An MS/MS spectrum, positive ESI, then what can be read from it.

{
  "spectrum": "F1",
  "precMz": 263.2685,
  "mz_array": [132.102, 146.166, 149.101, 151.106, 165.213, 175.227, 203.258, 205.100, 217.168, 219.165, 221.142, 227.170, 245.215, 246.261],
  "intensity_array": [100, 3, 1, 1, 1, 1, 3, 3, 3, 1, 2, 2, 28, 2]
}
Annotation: Best ion formula, uncertain: C14H35N2O2+. This scan alone may not settle the call. Observed at 643 s.

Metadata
Instrument: LTQ Velos ETD
Run type: pooled QC
Method: LC-MS/MS lipidomics positive mode
Study: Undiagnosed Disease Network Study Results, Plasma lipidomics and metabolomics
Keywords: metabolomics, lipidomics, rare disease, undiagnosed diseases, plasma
